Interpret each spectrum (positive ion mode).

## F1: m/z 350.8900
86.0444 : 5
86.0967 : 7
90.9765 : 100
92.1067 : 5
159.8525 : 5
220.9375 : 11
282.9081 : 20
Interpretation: Likely inorganic or metal-containing ion. It comes off at 0.2 min.

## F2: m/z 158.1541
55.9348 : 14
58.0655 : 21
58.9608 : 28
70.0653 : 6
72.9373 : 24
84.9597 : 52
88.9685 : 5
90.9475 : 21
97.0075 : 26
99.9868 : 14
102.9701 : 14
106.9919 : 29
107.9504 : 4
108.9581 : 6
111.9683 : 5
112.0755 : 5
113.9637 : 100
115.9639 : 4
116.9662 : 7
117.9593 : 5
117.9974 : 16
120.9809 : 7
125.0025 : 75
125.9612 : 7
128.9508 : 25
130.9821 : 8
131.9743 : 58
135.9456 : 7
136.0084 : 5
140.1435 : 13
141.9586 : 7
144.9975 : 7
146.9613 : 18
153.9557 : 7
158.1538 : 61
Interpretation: Best ion formula, uncertain: C9H20NO+. This spectrum alone may not be enough to confirm it. Some main peaks are unassigned, so the spectrum may be mixed. It comes off at 0.3 min.

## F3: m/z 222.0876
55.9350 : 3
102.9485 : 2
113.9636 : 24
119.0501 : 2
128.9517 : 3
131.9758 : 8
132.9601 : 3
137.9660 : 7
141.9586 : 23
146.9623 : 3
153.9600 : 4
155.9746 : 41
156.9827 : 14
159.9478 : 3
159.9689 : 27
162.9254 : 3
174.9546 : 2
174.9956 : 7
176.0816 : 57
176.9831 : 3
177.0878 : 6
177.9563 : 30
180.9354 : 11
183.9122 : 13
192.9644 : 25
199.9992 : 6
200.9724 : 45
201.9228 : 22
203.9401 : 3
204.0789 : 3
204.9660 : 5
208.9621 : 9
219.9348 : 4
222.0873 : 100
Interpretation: Likely formula C10H11N3O3 ([M+H]+, ion C10H12N3O3+). Some main peaks are unassigned, so the spectrum may be mixed. It comes off at 0.3 min.

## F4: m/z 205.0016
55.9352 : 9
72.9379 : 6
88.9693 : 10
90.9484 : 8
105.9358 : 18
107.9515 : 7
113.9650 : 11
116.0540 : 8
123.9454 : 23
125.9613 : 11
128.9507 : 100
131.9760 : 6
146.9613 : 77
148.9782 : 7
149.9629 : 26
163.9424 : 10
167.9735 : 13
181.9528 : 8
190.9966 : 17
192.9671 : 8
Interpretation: Likely inorganic or metal-containing ion. It comes off at 0.3 min.

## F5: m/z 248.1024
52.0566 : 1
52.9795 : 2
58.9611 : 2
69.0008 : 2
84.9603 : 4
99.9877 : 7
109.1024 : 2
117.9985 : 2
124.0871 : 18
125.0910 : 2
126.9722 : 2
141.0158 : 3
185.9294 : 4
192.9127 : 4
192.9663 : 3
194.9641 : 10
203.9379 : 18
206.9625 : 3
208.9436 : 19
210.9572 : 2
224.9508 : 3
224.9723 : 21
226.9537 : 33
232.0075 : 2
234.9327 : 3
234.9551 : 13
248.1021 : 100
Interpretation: Composition C12H14N3O3+; not identified further. This scan alone may not settle the call. It comes off at 0.4 min.

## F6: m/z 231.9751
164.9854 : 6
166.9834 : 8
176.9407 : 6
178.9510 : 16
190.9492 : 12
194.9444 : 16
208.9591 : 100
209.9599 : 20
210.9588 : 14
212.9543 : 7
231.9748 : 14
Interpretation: Likely inorganic or metal-containing ion. It comes off at 0.4 min.

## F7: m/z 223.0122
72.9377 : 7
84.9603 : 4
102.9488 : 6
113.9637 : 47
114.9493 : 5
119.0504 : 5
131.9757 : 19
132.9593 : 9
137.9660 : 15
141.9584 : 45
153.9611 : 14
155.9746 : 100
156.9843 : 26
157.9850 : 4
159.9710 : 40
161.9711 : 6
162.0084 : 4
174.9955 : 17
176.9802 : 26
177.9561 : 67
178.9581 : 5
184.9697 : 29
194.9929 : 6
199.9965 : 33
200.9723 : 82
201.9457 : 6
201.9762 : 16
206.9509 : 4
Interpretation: Likely inorganic or metal-containing ion. It comes off at 1.0 min.

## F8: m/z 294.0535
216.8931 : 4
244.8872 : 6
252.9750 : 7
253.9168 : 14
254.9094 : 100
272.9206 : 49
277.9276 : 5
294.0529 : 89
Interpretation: Likely inorganic or metal-containing ion. It comes off at 1.2 min.

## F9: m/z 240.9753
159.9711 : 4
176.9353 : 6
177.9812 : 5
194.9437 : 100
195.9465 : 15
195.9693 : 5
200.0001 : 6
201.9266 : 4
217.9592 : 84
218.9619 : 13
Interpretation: Likely inorganic or metal-containing ion. It comes off at 1.6 min.

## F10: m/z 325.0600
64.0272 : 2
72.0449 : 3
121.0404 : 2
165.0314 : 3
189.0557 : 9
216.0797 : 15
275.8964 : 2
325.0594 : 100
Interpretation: Candidate ion formulas, none certain: C13H14N2O6P+, score 0.10. It comes off at 2.2 min.

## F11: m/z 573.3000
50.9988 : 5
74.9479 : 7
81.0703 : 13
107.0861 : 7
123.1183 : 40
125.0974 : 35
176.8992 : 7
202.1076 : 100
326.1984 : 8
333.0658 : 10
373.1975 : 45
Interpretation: Not annotated. It comes off at 3.0 min.

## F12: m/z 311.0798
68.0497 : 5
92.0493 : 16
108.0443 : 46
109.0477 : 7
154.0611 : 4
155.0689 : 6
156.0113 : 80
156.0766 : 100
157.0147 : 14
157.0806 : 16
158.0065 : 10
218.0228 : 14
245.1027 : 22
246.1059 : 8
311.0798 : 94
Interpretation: [M+H]+ of C12H14N4O4S, probably Sulfadimethoxine, COc1cc(NS(=O)(=O)c2ccc(N)cc2)nc(OC)n1. Class: Benzene and substituted derivatives. It comes off at 3.0 min.
Candidates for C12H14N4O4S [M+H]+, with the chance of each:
0.79 Sulfadimethoxine, COc1cc(NS(=O)(=O)c2ccc(N)cc2)nc(OC)n1
0.09 sulphamoprine, COc1cc(OC)nc(NS(=O)(=O)c2ccc(N)cc2)n1
0.05 Sulfadoxine, COc1ncnc(NS(=O)(=O)c2ccc(N)cc2)c1OC
0.07 none of these

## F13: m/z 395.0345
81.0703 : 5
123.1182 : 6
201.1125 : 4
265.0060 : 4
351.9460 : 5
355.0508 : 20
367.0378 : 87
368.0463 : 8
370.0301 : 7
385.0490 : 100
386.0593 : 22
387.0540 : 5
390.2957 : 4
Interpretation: Losses from the precursor: CO to 367.0378. It comes off at 3.0 min.

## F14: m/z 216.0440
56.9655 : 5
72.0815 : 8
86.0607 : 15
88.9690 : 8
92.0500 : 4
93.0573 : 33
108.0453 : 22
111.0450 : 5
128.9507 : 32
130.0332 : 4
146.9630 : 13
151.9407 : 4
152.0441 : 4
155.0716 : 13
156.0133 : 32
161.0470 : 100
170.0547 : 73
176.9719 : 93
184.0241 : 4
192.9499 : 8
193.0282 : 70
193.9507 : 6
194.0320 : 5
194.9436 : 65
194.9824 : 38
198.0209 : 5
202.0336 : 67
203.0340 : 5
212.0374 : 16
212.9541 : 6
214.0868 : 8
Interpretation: Unknown. It comes off at 3.0 min.

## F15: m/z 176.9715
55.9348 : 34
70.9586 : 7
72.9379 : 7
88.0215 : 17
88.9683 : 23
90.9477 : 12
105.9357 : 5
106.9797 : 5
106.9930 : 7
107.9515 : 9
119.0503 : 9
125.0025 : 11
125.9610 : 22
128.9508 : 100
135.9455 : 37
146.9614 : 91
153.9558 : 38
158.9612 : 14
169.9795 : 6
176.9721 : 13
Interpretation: Likely inorganic or metal-containing ion. It comes off at 3.0 min.

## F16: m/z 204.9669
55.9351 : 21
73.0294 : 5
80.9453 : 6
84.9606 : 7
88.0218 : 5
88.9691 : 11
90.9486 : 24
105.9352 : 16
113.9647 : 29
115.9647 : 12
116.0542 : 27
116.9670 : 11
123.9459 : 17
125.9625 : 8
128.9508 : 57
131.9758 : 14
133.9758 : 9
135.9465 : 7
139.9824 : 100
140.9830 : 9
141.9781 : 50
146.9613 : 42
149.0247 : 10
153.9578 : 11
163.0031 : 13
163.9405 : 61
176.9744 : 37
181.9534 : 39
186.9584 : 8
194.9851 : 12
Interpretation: Likely inorganic or metal-containing ion. It comes off at 3.5 min.

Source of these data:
Instrument: Q Exactive
Sample: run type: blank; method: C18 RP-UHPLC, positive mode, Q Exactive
Dataset: ONR HumanStudy
